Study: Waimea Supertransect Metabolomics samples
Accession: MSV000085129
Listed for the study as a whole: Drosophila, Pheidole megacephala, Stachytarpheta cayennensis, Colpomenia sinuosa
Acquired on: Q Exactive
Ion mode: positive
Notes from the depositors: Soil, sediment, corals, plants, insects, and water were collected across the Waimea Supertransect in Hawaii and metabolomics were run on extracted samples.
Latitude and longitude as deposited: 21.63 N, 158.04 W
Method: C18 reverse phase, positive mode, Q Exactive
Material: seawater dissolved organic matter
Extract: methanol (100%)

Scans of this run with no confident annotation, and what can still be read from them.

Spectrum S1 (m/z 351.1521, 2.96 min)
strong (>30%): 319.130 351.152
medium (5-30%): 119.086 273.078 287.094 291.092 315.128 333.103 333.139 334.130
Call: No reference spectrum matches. No confident formula. Small ions: 119.086 C9H11+.

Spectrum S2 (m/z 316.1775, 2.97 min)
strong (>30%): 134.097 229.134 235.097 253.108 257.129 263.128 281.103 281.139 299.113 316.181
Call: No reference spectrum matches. No confident formula. Small ions: 134.097 C9H12N+.

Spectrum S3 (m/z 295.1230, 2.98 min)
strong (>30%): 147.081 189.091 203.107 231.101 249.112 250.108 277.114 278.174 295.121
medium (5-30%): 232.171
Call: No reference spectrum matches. No confident formula. Losses from the precursor: H2O to 277.114.

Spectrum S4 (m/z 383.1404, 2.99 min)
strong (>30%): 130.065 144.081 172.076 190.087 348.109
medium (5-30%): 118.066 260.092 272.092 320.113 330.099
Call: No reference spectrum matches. No confident formula. Small ions: 144.081 C10H10N+, 130.065 C9H8N+, 118.066 C8H8N+.

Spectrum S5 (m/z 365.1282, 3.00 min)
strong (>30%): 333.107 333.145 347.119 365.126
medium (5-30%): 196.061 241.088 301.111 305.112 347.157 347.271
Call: Ion formula probably C18H22ClN2O4+. A better scan would help confirm this.
Peaks:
- 365.126 = C18H22ClN2O4+ (precursor)
- 347.119 = C18H20ClN2O3+ (H2O lost)
- 301.111 = C17H18ClN2O+ (CH2O2 + H2O lost)
- 241.088 = C15H13O3+ (C3H9ClN2O lost)
- 196.061 = C9H10NO4+ (C9H12ClN lost)
Chance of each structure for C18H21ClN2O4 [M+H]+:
- COCC1CCCN1C(=O)c1onc(-c2ccc(Cl)cc2)c1C(C)O 0.20
- COCC1CCCN1C(=O)c1c(-c2ccc(Cl)cc2)noc1C(C)O 0.16
- other 0.64

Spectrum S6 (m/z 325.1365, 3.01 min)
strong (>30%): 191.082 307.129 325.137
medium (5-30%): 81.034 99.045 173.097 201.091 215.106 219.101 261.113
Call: Probably not a sample metabolite as such: calcium adduct ion, CaC10H27N3O4S+.

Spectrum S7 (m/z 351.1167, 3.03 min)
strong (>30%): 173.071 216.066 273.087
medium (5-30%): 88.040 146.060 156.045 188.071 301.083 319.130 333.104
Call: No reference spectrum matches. Candidate ion formulas, none certain: C17H17F2N2O4+ 0.61; C14H20N2NaO7+ 0.26. If right, neutral C17H16F2N2O4, [M+H]+. Under C17H17F2N2O4+: assigned ions: 273.087 C14H13N2O4+, 216.066 C12H10NO3+, 188.071 C11H10NO2+, 173.071 C10H9N2O+, 156.045 C10H6NO+, 146.060 C9H8NO+, 88.040 C3H6NO2+.

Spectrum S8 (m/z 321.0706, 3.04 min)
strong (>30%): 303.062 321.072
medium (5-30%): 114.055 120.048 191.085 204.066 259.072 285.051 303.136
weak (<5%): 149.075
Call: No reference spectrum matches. No confident formula. Losses from the precursor: H2O to 303.062, 2 H2O to 285.051. Small ions: 114.055 C5H8NO2+.

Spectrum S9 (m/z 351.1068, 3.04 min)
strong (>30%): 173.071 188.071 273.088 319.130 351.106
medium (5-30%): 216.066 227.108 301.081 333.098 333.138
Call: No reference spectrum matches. No confident formula. Losses from the precursor: H2O to 333.098.

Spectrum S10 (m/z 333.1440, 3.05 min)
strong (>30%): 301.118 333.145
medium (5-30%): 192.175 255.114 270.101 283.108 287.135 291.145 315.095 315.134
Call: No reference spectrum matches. No confident formula. Losses from the precursor: H2O to 315.134, CH4O to 301.118.

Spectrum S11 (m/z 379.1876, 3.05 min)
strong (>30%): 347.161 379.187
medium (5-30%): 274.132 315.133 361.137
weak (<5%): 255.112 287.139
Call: Ion C19H27N2O6+, likely [M+H]+ of C19H26N2O6; structure open.
Peaks:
- 379.187 = C19H27N2O6+ (precursor)
- 347.161 = C18H23N2O5+ (CH4O lost)
- 287.139 = C16H19N2O3+ (C3H8O3 lost)

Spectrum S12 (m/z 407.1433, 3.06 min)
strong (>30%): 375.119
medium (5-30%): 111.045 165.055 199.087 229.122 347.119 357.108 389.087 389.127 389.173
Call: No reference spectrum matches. No confident formula. Losses from the precursor: CH4O to 375.119. Small ions: 111.045 C6H7O2+.

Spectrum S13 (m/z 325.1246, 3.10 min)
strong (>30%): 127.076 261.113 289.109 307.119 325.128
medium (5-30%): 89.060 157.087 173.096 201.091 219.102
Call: Ion formula probably C14H22NaO7+. A better scan would help confirm this.
Peaks:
- 325.128 = C14H22NaO7+ (precursor)
- 219.102 = C13H15O3+ (CH7NaO4 lost)
- 201.091 = C13H13O2+ (CH9NaO5 lost)
- 173.096 = C12H13O+ (C2H9NaO6 lost)
- 157.087 = C8H13O3+ (C6H9NaO4 lost)
- 127.076 = C7H11O2+ (C7H11NaO5 lost)
- 89.060 = C4H9O2+

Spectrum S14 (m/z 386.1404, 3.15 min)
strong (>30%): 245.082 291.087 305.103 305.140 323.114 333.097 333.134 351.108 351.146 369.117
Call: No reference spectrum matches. No confident formula.

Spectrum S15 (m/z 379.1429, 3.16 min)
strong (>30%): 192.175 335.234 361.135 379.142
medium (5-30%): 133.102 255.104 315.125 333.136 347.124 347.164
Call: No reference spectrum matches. No confident formula. Small ions: 133.102 C10H13+.

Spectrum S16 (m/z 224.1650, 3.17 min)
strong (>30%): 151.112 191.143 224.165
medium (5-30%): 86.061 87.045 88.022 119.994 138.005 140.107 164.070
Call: Ion C13H22NO2+, likely [M+H]+ of C13H21NO2; structure open.
Peaks:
- 224.165 = C13H22NO2+ (precursor)
- 151.112 = C10H15O+ (C3H7NO lost)
- 140.107 = C8H14NO+ (C5H8O lost)
- 87.045 = C4H7O2+ (C9H15N lost)
- 86.061 = C4H8NO+ (C9H14O lost)

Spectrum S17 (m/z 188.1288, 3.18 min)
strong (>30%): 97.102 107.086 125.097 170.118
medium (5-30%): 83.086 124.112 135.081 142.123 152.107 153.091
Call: [M+H]+ of C9H17NO3; best candidate, uncertain: 9-amino-9-oxononanoic acid, NC(=O)CCCCCCCC(=O)O. Class: Fatty Acyls.
Peaks:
- 170.118 = C9H16NO2+ (H2O lost)
- 153.091 = C9H13O2+ (H2O + NH3 lost)
- 152.107 = C9H14NO+ (2 H2O lost)
- 142.123 = C8H16NO+ (CH2O2 lost)
- 135.081 = C9H11O+ (2 H2O + NH3 lost)
- 125.097 = C8H13O+ (CH5NO2 lost)
- 124.112 = C8H14N+ (CH2O2 + H2O lost)
- 107.086 = C8H11+ (CH7NO3 lost)
- 97.102 = C7H13+ (C2H5NO3 lost)
- 83.086 = C6H11+ (C3H7NO3 lost)
Chance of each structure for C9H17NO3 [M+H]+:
- 9-amino-9-oxononanoic acid, NC(=O)CCCCCCCC(=O)O 0.53
- 8-amino-7-oxononanoic acid, CC(N)C(=O)CCCCCC(=O)O 0.07
- 8-amino-2-methyl-8-oxooctanoic acid, CC(CCCCCC(N)=O)C(=O)O 0.05
- other 0.35

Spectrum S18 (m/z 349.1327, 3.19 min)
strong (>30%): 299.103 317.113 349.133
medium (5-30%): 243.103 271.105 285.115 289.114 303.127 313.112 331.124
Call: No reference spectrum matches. No confident formula. Losses from the precursor: H2O to 331.124, 2 H2O to 313.112.

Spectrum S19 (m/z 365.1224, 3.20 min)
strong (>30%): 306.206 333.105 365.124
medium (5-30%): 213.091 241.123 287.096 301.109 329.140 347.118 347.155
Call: Ion formula probably C18H21O8+. A better scan would help confirm this.
Peaks:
- 365.124 = C18H21O8+ (precursor)
- 301.109 = C17H17O5+ (CH2O2 + H2O lost)
- 241.123 = C16H17O2+ (C2H4O6 lost)
- 213.091 = C14H13O2+ (C4H8O6 lost)

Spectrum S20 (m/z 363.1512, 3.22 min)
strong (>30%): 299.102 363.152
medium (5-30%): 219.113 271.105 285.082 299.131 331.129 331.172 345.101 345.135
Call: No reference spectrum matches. No confident formula.

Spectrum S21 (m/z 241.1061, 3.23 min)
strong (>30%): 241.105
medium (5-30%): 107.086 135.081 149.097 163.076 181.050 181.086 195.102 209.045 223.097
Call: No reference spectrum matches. No confident formula. Losses from the precursor: H2O to 223.097, CH2O2 to 195.102, C2H4O2 to 181.086. Small ions: 107.086 C8H11+.

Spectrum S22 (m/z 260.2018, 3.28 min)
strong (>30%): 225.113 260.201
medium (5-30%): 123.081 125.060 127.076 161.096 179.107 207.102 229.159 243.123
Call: Ion formula probably C17H26NO+.

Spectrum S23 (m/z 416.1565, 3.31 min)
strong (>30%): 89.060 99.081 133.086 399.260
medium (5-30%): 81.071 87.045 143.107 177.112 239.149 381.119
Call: Ion C18H26NO10+, likely [M+NH4]+ of C18H22O10; structure open. A better scan would help confirm this.
Peaks:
- 381.119 = C18H21O9+ (H2O + NH3 lost)
- 177.112 = C8H17O4+
- 143.107 = C8H15O2+
- 133.086 = C6H13O3+
- 99.081 = C6H11O+
- 89.060 = C4H9O2+
- 87.045 = C4H7O2+
- 81.071 = C6H9+

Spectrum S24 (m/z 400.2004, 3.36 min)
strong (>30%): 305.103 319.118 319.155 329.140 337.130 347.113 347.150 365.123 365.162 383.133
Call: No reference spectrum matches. No confident formula.

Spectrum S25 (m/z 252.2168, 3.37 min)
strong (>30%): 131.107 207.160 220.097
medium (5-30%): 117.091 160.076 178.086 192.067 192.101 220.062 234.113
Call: Ion C12H30NO4+, likely [M+NH4]+ of C12H26O4; structure open. A better scan would help confirm this.
Peaks:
- 207.160 = C10H23O4+ (C2H7N lost)
- 131.107 = C7H15O2+ (C5H15NO2 lost)
- 117.091 = C6H13O2+ (C6H17NO2 lost)

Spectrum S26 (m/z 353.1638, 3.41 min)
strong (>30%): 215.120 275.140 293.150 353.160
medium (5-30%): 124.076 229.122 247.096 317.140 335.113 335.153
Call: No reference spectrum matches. Candidate ion formulas, none certain: C17H26N2O4P+ 0.17.

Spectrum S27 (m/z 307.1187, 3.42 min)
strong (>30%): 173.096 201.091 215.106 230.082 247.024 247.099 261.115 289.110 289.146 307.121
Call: Ion formula probably C16H19O6+.

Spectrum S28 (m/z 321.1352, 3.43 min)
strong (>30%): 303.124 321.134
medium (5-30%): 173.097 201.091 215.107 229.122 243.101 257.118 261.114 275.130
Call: Ion C17H21O6+, likely [M+H]+ of C17H20O6; structure open.
Peaks:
- 321.134 = C17H21O6+ (precursor)
- 303.124 = C17H19O5+ (H2O lost)
- 275.130 = C16H19O4+ (CH2O2 lost)
- 261.114 = C15H17O4+ (C2H4O2 lost)
- 257.118 = C16H17O3+ (CH2O2 + H2O lost)
- 215.107 = C14H15O2+ (C3H6O4 lost)
- 201.091 = C13H13O2+ (C4H8O4 lost)
- 173.097 = C12H13O+ (C5H8O5 lost)

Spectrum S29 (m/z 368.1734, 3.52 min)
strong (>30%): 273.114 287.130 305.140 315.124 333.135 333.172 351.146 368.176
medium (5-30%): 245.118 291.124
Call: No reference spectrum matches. No confident formula.

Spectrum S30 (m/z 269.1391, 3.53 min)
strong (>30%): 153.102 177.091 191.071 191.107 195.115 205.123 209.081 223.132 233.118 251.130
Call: Composition C14H21O5+; not identified further.
Peaks:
- 251.130 = C14H19O4+ (H2O lost)
- 233.118 = C14H17O3+ (2 H2O lost)
- 205.123 = C13H17O2+ (CH2O2 + H2O lost)
- 191.107 = C12H15O2+ (C2H6O3 lost)
- 191.071 = C11H11O3+ (C3H10O2 lost)
- 177.091 = C11H13O2+ (C3H8O3 lost)

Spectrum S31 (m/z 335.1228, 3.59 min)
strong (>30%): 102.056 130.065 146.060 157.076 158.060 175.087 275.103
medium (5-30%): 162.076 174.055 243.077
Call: Probably not a sample metabolite as such: calcium adduct ion, CaC8H24N4O6Na+.

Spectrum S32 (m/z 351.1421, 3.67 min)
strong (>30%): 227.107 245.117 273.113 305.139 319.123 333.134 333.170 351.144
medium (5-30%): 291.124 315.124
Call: Ion C18H23O7+, likely [M+H]+ of C18H22O7; structure open.
Peaks:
- 351.144 = C18H23O7+ (precursor)
- 333.134 = C18H21O6+ (H2O lost)
- 315.124 = C18H19O5+ (2 H2O lost)
- 305.139 = C17H21O5+ (CH2O2 lost)
- 291.124 = C16H19O5+ (C2H4O2 lost)
- 273.113 = C16H17O4+ (C2H6O3 lost)
- 227.107 = C15H15O2+ (C3H8O5 lost)

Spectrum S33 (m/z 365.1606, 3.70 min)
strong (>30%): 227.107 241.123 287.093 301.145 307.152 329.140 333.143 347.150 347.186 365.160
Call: Ion C19H25O7+, likely [M+H]+ of C19H24O7; structure open.
Peaks:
- 365.160 = C19H25O7+ (precursor)
- 347.150 = C19H23O6+ (H2O lost)
- 329.140 = C19H21O5+ (2 H2O lost)
- 301.145 = C18H21O4+ (CH2O2 + H2O lost)
- 287.093 = C16H15O5+ (C3H10O2 lost)
- 241.123 = C16H17O2+ (C3H8O5 lost)
- 227.107 = C15H15O2+ (C4H10O5 lost)

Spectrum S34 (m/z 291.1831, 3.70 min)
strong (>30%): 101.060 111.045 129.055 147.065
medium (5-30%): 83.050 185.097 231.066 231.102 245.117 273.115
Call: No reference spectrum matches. No confident formula. Small ions: 101.060 C5H9O2+, 83.050 C5H7O+.
